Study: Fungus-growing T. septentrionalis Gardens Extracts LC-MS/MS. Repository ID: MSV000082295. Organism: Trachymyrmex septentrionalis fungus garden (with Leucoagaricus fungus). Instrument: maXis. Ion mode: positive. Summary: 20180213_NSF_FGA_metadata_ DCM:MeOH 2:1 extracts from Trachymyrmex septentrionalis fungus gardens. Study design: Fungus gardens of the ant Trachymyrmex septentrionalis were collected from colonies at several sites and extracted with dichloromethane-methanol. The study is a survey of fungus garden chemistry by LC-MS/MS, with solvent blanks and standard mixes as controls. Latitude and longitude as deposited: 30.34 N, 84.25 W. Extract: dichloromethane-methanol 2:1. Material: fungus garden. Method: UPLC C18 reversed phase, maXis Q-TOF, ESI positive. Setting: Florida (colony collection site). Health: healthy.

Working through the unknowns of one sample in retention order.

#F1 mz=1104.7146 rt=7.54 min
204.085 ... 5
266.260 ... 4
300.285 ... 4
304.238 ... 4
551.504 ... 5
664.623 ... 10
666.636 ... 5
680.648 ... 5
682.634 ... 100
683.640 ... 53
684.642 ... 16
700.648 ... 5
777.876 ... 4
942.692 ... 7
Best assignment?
[M+H]+ of C54H106NO19P; a weak lead is MIPC-D (C24), CCCCCCCCCCCCCCCCCCCCCC(O)C(O)C(=O)NC(COP(=O)(O)OC1C(O)C(O)C(O)C(O)C1OC1OC(CO)C(O)C(O)C1O)C(O)C(O)CCCCCCCCCCCCCC or something close to it. (p = 0.52).
Candidates for C54H106NO19P [M+H]+, with the chance of each: MIPC-D (C24), CCCCCCCCCCCCCCCCCCCCCC(O)C(O)C(=O)NC(COP(=O)(O)OC1C(O)C(O)C(O)C(O)C1OC1OC(CO)C(O)C(O)C1O)C(O)C(O)CCCCCCCCCCCCCC (10%); none of these (90%)
Assigned peaks: m/z 664.623 C42H82NO4+; m/z 682.634 C42H84NO5+; m/z 700.648 C42H86NO6+; m/z 942.692 C52H96NO13+

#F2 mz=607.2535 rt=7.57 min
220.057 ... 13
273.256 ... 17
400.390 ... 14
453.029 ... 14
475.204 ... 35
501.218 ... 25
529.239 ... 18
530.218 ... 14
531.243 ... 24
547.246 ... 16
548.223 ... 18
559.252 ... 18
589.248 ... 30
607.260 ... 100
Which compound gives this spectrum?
Mass differences fit CH4S to 559.252.

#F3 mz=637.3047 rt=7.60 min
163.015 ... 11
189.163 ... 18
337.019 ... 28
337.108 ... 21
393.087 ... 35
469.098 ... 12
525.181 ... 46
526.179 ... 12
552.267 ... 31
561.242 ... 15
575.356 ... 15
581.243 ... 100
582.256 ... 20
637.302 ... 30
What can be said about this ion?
Mass differences fit C4H8 to 581.243.

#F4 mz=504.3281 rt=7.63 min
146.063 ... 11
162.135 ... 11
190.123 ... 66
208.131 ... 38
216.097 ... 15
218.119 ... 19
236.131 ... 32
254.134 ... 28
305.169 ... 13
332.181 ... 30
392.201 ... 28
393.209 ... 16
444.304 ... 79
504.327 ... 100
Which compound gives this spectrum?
The ion is C27H47NNaO6+. A better scan would help confirm this.

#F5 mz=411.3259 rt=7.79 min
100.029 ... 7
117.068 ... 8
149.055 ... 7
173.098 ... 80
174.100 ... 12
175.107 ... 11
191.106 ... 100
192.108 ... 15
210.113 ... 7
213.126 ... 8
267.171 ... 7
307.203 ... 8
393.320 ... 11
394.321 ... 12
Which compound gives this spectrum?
Ion formula probably C28H43O2+. A better scan would help confirm this.

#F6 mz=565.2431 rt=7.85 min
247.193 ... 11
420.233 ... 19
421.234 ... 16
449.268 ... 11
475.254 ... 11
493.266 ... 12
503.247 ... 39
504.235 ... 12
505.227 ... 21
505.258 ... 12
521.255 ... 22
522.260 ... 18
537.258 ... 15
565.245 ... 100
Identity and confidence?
Mass differences fit CO2 to 521.255.

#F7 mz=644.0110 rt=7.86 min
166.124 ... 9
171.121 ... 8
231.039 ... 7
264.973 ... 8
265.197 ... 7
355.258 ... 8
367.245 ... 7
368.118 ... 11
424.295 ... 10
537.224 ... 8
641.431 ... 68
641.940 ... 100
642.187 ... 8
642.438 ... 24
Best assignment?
By mass alone: 166.124 C10H16NO+.

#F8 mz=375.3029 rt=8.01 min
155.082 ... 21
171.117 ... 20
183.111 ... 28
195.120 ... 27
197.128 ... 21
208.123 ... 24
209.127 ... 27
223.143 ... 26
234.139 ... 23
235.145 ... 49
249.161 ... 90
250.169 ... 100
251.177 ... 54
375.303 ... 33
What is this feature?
Ion formula probably C28H39+. A better scan would help confirm this. Much of the strong signal is not assigned to this ion.

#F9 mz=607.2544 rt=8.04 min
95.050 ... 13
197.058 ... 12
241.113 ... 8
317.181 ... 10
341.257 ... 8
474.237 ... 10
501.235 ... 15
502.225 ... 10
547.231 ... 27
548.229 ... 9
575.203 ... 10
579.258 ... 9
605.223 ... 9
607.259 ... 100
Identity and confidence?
Mass differences fit CO to 579.258, C2H4O2 to 547.231.

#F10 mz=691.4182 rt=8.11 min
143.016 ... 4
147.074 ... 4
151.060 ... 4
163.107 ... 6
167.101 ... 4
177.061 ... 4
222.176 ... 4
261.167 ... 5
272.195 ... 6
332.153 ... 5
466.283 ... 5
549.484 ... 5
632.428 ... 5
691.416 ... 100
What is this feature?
Ion formula probably C40H60NaO8+. The call may need more than this one scan.

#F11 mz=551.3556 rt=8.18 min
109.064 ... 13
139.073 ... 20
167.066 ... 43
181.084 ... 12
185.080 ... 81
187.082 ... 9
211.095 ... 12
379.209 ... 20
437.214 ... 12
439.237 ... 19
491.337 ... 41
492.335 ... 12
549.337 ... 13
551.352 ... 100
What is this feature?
C29H52NaO8+; most likely C29H52O8 as [M+Na]+. No structure assigned. (p = 0.81).
Assigned peaks: m/z 109.064 C7H9O+; m/z 139.073 C6H12NaO2+; m/z 181.084 C8H14NaO3+; m/z 379.209 C19H32NaO6+; m/z 437.214 C21H34NaO8+; m/z 551.352 C29H52NaO8+ (precursor)

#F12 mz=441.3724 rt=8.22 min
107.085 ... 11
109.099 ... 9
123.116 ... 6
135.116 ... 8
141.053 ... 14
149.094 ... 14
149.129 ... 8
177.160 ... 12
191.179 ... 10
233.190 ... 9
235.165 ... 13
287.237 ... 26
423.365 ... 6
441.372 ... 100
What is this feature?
C30H49O2+; most likely C30H48O2 as [M+H]+. No structure assigned.

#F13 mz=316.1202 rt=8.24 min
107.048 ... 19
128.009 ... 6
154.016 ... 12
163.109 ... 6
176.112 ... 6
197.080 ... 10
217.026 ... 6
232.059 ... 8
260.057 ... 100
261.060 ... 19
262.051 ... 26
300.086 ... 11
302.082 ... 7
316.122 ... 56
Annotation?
[M+H]+ of C17H18ClN3O; best candidate, uncertain: Bumetrizole, Cc1cc(-n2nc3ccc(Cl)cc3n2)c(O)c(C(C)(C)C)c1. Likely class: Azoles. A better scan would help confirm this. (p = 0.58).
Candidates for C17H18ClN3O [M+H]+, with the chance of each: Bumetrizole, Cc1cc(-n2nc3ccc(Cl)cc3n2)c(O)c(C(C)(C)C)c1 (58%); none of these (42%)
Assigned peaks: m/z 107.048 C7H7O+; m/z 154.016 C6H5ClN3+; m/z 260.057 C13H11ClN3O+ (C4H8 lost); m/z 316.122 C17H19ClN3O+ (precursor)

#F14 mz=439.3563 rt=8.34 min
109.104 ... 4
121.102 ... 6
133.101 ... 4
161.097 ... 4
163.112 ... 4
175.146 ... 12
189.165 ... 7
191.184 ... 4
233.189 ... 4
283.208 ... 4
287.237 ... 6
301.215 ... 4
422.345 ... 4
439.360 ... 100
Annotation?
The ion is C30H47O2+.

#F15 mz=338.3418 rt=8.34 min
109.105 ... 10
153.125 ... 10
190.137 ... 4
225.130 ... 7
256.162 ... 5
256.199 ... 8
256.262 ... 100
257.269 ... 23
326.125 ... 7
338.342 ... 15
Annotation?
Ion formula probably C22H44NO+. (p = 0.76).
Candidates for C22H43NO [M+H]+, with the chance of each: N-cyclohexylhexadecanamide, CCCCCCCCCCCCCCCC(=O)NC1CCCCC1 (26%); none of these (74%)
Assigned peaks: m/z 256.262 C16H34NO+ (C6H10 lost); m/z 338.342 C22H44NO+ (precursor)
